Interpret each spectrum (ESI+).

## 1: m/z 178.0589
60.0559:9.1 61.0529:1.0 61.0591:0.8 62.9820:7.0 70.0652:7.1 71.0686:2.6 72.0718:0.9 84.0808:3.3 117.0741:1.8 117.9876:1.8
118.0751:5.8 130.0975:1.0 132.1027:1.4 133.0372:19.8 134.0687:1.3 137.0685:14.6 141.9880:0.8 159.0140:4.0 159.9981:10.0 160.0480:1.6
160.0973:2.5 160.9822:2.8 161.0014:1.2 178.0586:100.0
Ion formula probably C6H9N3NaO2+. A better scan would help confirm this. Eluted at 0.6 min.

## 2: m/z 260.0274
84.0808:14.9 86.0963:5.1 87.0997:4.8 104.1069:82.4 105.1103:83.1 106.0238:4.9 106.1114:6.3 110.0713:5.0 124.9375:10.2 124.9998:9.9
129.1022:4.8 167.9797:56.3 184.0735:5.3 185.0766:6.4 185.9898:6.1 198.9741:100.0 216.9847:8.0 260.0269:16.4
No confident match or formula. Eluted at 0.6 min.

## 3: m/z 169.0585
68.0497:15.6 [C4H6N+] 84.0445:33.2 [C4H6NO+ (CH4NNaO2 lost)] 110.0712:8.7 114.0549:18.1 [C5H8NO2+ (H2NNaO lost)] 124.0386:13.7 124.0872:8.0 151.0479:100.0 [C5H8N2NaO2+ (H2O lost)] 152.0321:44.1 [C5H7NNaO3+ (NH3 lost)] 152.0706:36.0 169.0588:28.3 [precursor]
[M+Na]+ of C5H10N2O3, probably Glutamine, NC(=O)CCC(N)C(=O)O. Class: Carboxylic acids and derivatives. Estimated probability 0.86. Eluted at 0.6 min.
Candidates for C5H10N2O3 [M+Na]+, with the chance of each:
Glutamine, NC(=O)CCC(N)C(=O)O (0.86)
not listed (0.14)

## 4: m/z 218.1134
60.0446:6.8 [C2H6NO+] 84.0444:13.4 [C4H6NO+] 84.0808:43.4 [C5H10N+] 89.0709:18.0 [C3H9N2O+] 101.0710:4.2 [C4H9N2O+] 106.0499:4.8 [C3H8NO3+] 129.1024:10.8 [C6H13N2O+ (C2H3NO3 lost)] 130.0499:73.9 [C5H8NO3+ (C3H8N2O lost)] 147.0764:100.0 [C5H11N2O3+ (C3H5NO lost)] 147.1124:6.9 [C6H15N2O2+ (C2HNO2 lost)]
148.0797:4.1 183.0763:5.7 [C8H11N2O3+ (H2O + NH3 lost)] 184.0605:19.8 201.0869:11.2 [C8H13N2O4+ (NH3 lost)] 201.1232:7.3 218.1138:7.2 [precursor]
[M+H]+ of C8H15N3O4; a weak lead is Alanyl-l-glutamine, CC(N)C(=O)NC(CCC(N)=O)C(=O)O or something close to it. Class: Carboxylic acids and derivatives. Estimated probability 0.63. Eluted at 0.6 min.
Candidates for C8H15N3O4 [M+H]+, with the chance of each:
Alanyl-l-glutamine, CC(N)C(=O)NC(CCC(N)=O)C(=O)O (0.63)
not listed (0.37)

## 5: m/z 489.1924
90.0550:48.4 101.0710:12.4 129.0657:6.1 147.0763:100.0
Candidate ion formulas, none certain: C17H33N2O14+ (95% of fragment height). If C17H33N2O14+: peaks explained: 147.0763 C5H11N2O3+, 129.0657 C5H9N2O2+, 101.0710 C4H9N2O+, 90.0550 C3H8NO2+. Eluted at 0.7 min.

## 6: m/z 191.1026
74.0601:15.9 [C3H8NO+] 102.0549:13.5 [C4H8NO2+ (C3H7NO2 lost)] 120.0655:100.0 [C4H10NO3+ (C3H5NO lost)] 130.0499:17.1 [C5H8NO3+ (C2H7NO lost)] 173.0921:9.4 [C7H13N2O3+ (H2O lost)]
[M+H]+ of C7H14N2O4; a weak lead is alanyl-threonine, CC(N)C(=O)NC(C(=O)O)C(C)O or something close to it. Class: Carboxylic acids and derivatives. Estimated probability 0.53. Eluted at 0.7 min.
Candidates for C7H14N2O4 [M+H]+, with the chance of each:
alanyl-threonine, CC(N)C(=O)NC(C(=O)O)C(C)O (0.53)
not listed (0.47)

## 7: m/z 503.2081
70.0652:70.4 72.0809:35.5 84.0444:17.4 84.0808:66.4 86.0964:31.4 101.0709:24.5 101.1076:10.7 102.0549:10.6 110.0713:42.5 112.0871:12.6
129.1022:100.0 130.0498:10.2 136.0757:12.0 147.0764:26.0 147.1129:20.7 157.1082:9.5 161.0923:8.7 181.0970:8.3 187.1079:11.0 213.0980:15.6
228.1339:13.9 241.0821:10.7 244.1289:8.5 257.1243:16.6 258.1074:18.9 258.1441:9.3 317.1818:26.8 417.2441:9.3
Low-mass fragments fit 161.0923 C6H13N2O3+, 157.1082 C6H13N4O+, 147.1129 C6H15N2O2+, 147.0764 C5H11N2O3+, 136.0757 C8H10NO+, 130.0498 C5H8NO3+, 129.1022 C6H13N2O+, 112.0871 C5H10N3+, 110.0713 C5H8N3+, 102.0549 C4H8NO2+, 101.1076 C5H13N2+, 101.0709 C4H9N2O+, 86.0964 C5H12N+, 84.0808 C5H10N+, 84.0444 C4H6NO+, 72.0809 C4H10N+, 70.0652 C4H8N+. Commonly read as 110.0713 (histidine immonium), 86.0964 (leucine or isoleucine immonium), 84.0808 (lysine or pipecolate immonium), though other structures fit. Eluted at 0.7 min.

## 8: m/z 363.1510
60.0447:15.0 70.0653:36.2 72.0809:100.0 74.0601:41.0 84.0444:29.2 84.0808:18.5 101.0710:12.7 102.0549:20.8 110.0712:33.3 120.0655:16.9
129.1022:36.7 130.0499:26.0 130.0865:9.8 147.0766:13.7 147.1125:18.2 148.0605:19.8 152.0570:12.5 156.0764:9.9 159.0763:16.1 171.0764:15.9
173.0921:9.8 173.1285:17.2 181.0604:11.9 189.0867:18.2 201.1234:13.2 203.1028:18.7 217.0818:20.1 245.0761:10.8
Candidate ion formulas, none certain: C13H23N4O8+ (100% of fragment height). If right, neutral C13H22N4O8, [M+H]+. If C13H23N4O8+: fragments: 245.0761 C9H13N2O6+, 217.0818 C8H13N2O5+, 203.1028 C8H15N2O4+, 201.1234 C9H17N2O3+, 189.0867 C7H13N2O4+, 181.0604 C8H9N2O3+, 173.1285 C8H17N2O2+, 173.0921 C7H13N2O3+, 171.0764 C7H11N2O3+, 159.0763 C6H11N2O3+, 156.0764 C6H10N3O2+, 148.0605 C5H10NO4+, 147.1125 C6H15N2O2+, 147.0766 C5H11N2O3+, 130.0865 C6H12NO2+, 130.0499 C5H8NO3+, 129.1022 C6H13N2O+, 120.0655 C4H10NO3+, 110.0712 C5H8N3+, 102.0549 C4H8NO2+, 101.0710 C4H9N2O+, 84.0808 C5H10N+, 84.0444 C4H6NO+, 74.0601 C3H8NO+, 72.0809 C4H10N+, 70.0653 C4H8N+, 60.0447 C2H6NO+. Eluted at 0.7 min.

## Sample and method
Study organism: Mammalia
Acquired on: Q Exactive
Method: LC-MS/MS, Q Exactive, DDA
Extract: 50% methanol
Material: in vitro digested food
Study: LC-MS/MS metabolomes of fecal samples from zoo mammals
Tags: Feces
Accession: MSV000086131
